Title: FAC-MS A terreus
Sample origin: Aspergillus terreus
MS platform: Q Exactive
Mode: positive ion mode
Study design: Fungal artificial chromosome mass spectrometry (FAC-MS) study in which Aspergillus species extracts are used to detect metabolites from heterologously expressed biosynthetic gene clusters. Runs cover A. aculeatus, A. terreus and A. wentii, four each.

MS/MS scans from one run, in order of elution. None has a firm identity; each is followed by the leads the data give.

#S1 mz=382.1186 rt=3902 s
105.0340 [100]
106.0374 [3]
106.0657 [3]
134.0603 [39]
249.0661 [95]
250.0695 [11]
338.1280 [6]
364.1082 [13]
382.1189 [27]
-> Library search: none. Formula: undetermined.

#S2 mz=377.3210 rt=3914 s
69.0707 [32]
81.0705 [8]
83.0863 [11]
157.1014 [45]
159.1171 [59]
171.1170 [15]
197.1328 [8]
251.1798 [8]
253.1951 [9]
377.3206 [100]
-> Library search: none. Formula: undetermined. Fragments with one fitting formula: 171.1170 C13H15+, 159.1171 C12H15+, 157.1014 C12H13+.

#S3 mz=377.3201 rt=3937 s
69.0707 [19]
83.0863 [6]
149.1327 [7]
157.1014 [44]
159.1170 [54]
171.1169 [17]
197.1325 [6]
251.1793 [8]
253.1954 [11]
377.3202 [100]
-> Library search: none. Formula: undetermined. Fragments with one fitting formula: 171.1169 C13H15+, 159.1170 C12H15+, 157.1014 C12H13+, 149.1327 C11H17+.

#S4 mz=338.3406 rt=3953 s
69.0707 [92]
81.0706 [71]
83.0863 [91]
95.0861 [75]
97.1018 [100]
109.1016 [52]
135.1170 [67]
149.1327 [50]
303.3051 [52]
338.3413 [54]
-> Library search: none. Formula: undetermined. Fragments with one fitting formula: 135.1170 C10H15+, 109.1016 C8H13+, 97.1018 C7H13+, 95.0861 C7H11+.

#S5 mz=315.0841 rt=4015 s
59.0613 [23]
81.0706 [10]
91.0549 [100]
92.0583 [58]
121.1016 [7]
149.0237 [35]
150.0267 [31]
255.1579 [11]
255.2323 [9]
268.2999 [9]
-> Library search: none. Formula: undetermined. Fragments with one fitting formula: 121.1016 C9H13+, 91.0549 C7H7+. Often a marker: 91.0549 (benzyl or tropylium); isomers are possible.

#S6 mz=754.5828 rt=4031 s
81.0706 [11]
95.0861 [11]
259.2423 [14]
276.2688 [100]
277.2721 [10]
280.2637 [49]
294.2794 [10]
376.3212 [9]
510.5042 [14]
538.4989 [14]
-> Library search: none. Formula: undetermined. Fragments with one fitting formula: 95.0861 C7H11+.

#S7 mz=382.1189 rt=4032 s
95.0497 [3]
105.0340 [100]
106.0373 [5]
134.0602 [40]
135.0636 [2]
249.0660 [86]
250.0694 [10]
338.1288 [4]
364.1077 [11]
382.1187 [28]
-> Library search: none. Formula: undetermined.

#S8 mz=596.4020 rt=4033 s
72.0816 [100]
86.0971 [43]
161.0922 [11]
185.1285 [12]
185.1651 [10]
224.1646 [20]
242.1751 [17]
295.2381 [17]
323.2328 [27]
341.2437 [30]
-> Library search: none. Formula: undetermined. Fragments with one fitting formula: 161.0922 C6H13N2O3+, 86.0971 C5H12N+. Often a marker: 86.0971 (leucine or isoleucine immonium); isomers are possible.

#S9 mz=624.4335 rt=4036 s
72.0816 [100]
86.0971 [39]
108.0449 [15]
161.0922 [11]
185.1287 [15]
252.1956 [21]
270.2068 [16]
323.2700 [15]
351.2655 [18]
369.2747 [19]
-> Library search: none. Formula: undetermined. Fragments with one fitting formula: 161.0922 C6H13N2O3+, 108.0449 C6H6NO+, 86.0971 C5H12N+.

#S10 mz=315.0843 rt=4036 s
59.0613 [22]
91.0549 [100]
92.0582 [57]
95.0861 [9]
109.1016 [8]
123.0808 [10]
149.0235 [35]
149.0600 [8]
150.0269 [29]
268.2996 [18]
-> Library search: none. Formula: undetermined. Fragments with one fitting formula: 123.0808 C8H11O+, 109.1016 C8H13+, 95.0861 C7H11+, 91.0549 C7H7+. Often a marker: 91.0549 (benzyl or tropylium); isomers are possible.

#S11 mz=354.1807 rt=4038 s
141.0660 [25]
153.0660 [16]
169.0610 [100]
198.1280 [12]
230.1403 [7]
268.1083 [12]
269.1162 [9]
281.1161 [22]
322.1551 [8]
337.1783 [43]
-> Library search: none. Formula: undetermined. Fragments with one fitting formula: 169.0610 C7H9N2O3+, 153.0660 C7H9N2O2+, 141.0660 C6H9N2O2+.

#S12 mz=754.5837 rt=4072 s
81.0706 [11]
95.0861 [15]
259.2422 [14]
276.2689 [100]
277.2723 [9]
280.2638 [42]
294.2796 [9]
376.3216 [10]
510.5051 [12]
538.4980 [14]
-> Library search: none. Formula: undetermined. Fragments with one fitting formula: 95.0861 C7H11+.

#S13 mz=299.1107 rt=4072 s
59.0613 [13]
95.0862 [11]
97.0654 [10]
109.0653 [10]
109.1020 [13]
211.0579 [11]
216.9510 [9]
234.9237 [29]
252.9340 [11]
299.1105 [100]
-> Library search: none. Formula: undetermined. Fragments with one fitting formula: 109.0653 C7H9O+, 97.0654 C6H9O+, 95.0862 C7H11+.

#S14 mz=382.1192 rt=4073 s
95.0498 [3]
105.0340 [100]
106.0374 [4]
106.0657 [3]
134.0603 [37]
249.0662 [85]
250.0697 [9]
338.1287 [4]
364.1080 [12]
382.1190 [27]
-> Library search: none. Formula: undetermined.

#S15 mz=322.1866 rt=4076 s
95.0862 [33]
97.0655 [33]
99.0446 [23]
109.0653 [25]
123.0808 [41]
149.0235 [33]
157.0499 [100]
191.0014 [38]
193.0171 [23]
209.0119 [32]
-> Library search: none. Formula: undetermined. Fragments with one fitting formula: 109.0653 C7H9O+, 99.0446 C5H7O2+, 97.0655 C6H9O+.
